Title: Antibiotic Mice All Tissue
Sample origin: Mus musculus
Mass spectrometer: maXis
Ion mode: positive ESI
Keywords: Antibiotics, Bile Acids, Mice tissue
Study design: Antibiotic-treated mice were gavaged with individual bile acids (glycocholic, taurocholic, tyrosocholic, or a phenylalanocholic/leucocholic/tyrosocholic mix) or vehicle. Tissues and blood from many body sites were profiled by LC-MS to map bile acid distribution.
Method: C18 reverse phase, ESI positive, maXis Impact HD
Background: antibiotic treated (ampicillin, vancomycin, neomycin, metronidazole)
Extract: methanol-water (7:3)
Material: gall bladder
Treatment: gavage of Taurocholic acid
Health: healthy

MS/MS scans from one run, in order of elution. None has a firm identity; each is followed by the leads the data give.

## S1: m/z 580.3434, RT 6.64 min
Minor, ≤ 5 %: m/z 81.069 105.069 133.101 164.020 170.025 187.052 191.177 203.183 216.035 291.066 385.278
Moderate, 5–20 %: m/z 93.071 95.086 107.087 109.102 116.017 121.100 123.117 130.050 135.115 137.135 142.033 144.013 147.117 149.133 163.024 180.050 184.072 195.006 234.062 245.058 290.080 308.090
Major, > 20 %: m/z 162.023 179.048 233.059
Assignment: [M+H]+ of C30H49N3O6S; a weak lead is CC(C)=CCCC(C)=CCCC(C)=CCCC(C)=CCSCC(NC(=O)CCC(N)C(=O)O)C(=O)NCC(=O)O or something close to it.
Fragment ions: 203.183 C12H27S+; 187.052 C7H11N2O2S+; 164.020 C4H6NO6+; 162.023 C5H8NO3S+; 149.133 C11H17+; 147.117 C11H15+; 142.033 C6H8NOS+; 135.115 C10H15+; 130.050 C5H8NO3+; 123.117 C9H15+; 121.100 C9H13+; 116.017 C4H6NOS+; 107.087 C8H11+; 95.086 C7H11+
Ranked candidates for C30H49N3O6S [M+H]+: 0.61 CC(C)=CCCC(C)=CCCC(C)=CCCC(C)=CCSCC(NC(=O)CCC(N)C(=O)O)C(=O)NCC(=O)O; 0.09 CC(C)=CCCC(C)=CCCC(C)=CCCC(C)=CCNC(CCC(=O)NC(CS)C(=O)NCC(=O)O)C(=O)O; 0.30 something else

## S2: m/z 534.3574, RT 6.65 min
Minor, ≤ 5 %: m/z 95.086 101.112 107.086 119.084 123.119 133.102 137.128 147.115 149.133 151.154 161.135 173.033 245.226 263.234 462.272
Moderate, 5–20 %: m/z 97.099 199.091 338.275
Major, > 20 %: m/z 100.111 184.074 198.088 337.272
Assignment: Tentatively the lipid LPC 19:2 or its isomer PC O-19:2 (C27H52NO7P, [M+H]+). This scan alone may not settle the call.
Fragment ions: 337.272 C21H37O3+; 198.088 C6H17NO4P+; 133.102 C10H13+; 107.086 C8H11+; 100.111 C6H14N+

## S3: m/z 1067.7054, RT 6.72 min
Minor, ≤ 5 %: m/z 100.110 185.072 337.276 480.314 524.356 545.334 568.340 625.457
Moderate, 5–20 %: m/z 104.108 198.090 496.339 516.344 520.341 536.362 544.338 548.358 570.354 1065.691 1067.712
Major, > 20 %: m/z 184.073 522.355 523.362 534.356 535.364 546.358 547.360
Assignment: Ion formula probably C54H105N2O14P2+. Another ion of the same compound would help confirm this. Much of the strong signal is not assigned to this ion.

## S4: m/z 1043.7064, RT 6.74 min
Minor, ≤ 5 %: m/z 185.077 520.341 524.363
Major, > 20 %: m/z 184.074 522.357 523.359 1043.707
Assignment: Ion formula C52H105N2O14P2+; adduct and structure open. Much of the strong signal is not assigned to this ion.

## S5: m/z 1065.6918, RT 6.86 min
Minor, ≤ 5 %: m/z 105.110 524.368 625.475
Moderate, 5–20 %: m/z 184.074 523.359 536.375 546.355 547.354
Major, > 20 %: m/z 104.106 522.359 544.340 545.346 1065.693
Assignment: Ion formula C52H104N2NaO14P2+; adduct and structure open. Much of the strong signal is not assigned to this ion.

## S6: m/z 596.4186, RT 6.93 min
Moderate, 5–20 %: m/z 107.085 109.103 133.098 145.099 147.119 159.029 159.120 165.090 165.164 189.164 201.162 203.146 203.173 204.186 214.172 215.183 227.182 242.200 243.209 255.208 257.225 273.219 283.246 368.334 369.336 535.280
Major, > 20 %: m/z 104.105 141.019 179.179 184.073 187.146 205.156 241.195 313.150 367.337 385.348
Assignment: Ion formula probably C33H58NO8+.
Fragment ions: 385.348 C27H45O+; 369.336 C23H45O3+; 367.337 C27H43+; 313.150 C15H23NO6+•; 273.219 C19H29O+; 257.225 C19H29+; 255.208 C19H27+; 243.209 C18H27+; 241.195 C18H25+; 204.186 C15H24+•; 201.162 C15H21+; 189.164 C14H21+; 187.146 C14H19+; 184.073 C9H12O4+•; 179.179 C13H23+; 165.164 C12H21+; 165.090 C10H13O2+; 159.029 C6H7O5+; 141.019 C6H5O4+; 107.085 C8H11+

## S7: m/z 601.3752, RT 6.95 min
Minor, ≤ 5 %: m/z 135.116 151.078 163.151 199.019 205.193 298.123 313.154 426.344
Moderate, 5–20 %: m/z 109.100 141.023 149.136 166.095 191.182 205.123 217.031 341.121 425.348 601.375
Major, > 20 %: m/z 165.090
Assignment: Likely formula C33H54O8 ([M+Na]+, ion C33H54NaO8+). Another ion of the same compound would help confirm this.
Fragment ions: 601.375 C33H54NaO8+ precursor; 217.031 C6H10NaO7+; 205.123 C13H17O2+; 165.090 C10H13O2+

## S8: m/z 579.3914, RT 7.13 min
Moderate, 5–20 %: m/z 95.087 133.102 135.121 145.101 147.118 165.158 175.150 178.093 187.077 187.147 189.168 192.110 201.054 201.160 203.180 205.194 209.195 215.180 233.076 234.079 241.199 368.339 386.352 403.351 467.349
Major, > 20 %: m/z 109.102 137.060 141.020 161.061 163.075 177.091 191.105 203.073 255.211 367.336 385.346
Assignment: Ion formula probably C33H55O8+.
Fragment ions: 467.349 C31H47O3+; 386.352 C27H46O+•; 385.346 C27H45O+; 367.336 C27H43+; 255.211 C19H27+; 215.180 C16H23+; 205.194 C15H25+; 203.180 C15H23+; 201.054 C12H9O3+; 191.105 C12H15O2+; 187.147 C14H19+; 177.091 C11H13O2+; 163.075 C10H11O2+; 145.101 C11H13+; 137.060 C8H9O2+; 133.102 C10H13+; 109.102 C8H13+

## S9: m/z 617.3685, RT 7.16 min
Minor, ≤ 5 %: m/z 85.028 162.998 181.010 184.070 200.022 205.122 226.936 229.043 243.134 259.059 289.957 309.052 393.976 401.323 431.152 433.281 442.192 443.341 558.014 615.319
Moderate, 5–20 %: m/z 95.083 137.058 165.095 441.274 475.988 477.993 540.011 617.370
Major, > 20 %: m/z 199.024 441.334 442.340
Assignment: Likely formula C33H54O9 ([M+Na]+, ion C33H54NaO9+).
Fragment ions: 617.370 C33H54NaO9+ precursor; 243.134 C14H20NaO2+; 205.122 C13H17O2+; 199.024 C8H7O6+; 181.010 C6H6NaO5+; 137.058 C6H10NaO2+; 85.028 C4H5O2+

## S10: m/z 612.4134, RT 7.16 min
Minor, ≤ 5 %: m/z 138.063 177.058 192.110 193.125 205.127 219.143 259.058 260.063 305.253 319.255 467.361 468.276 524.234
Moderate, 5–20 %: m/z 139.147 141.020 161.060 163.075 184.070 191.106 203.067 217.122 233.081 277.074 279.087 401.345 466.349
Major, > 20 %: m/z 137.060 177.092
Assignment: Likely formula C33H54O9 ([M+NH4]+, ion C33H58NO9+). Class: Prenol lipids.
Fragment ions: 279.087 C14H15O6+; 259.058 C14H11O5+; 233.081 C13H13O4+; 217.122 C14H17O2+; 191.106 C12H15O2+; 163.075 C10H11O2+; 161.060 C10H9O2+; 139.147 C10H19+; 137.060 C8H9O2+

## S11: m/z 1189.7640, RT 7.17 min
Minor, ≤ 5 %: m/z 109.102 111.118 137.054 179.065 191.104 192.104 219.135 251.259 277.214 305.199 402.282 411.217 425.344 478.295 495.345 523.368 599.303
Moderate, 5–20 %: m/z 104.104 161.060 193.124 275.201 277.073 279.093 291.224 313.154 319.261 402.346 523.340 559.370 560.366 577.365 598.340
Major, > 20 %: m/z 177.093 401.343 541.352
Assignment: Likely formula C33H54O9 ([2M+H]+, ion C66H109O18+). Another ion of the same compound would help confirm this.
Fragment ions: 401.343 C27H45O2+; 319.261 C21H35O2+; 275.201 C18H27O2+; 161.060 C10H9O2+

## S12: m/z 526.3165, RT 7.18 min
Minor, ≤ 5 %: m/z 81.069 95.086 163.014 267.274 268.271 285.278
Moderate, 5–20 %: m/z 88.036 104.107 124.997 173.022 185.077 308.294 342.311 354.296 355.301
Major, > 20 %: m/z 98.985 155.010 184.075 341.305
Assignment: Tentatively the lipid LPS 18:0 (C24H48NO9P, [M+H]+).
Fragment ions: 341.305 C21H41O3+; 308.294 C20H38NO+; 184.075 C12H10NO+; 155.010 C3H8O5P+; 104.107 C5H14NO+; 98.985 H4O4P+; 81.069 C6H9+

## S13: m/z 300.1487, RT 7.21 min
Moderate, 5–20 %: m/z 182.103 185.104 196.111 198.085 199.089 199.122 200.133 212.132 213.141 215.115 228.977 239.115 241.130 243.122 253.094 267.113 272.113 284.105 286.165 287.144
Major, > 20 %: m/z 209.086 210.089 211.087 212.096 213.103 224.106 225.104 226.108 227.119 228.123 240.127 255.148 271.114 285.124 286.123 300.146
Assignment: Mass differences fit C2H4O2 to 240.127, C3H9NO2 to 209.086.

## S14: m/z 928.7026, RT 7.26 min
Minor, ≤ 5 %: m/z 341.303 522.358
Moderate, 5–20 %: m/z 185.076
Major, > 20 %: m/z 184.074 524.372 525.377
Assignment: Probably PS 46:2, C52H98NO10P, as [M+H]+.
Fragment ions: 524.372 C26H55NO7P+; 522.358 C26H53NO7P+

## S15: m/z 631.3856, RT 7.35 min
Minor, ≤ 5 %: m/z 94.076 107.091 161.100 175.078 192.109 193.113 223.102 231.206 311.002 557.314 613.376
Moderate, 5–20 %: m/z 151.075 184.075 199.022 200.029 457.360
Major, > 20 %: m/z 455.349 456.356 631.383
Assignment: Likely formula C34H56O9 ([M+Na]+, ion C34H56NaO9+).
Fragment ions: 631.383 C34H56NaO9+ precursor; 455.349 C28H48NaO3+; 151.075 C9H11O2+

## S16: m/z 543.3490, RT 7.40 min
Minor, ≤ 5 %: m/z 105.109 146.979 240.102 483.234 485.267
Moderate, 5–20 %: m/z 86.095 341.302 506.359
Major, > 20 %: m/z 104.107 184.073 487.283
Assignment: Mass differences fit C4H8 to 487.283. Small ions: 104.107 C5H14NO+, 86.095 C5H12N+. Tentative formulas, best first: C28H51N2O6S+, score 0.16.
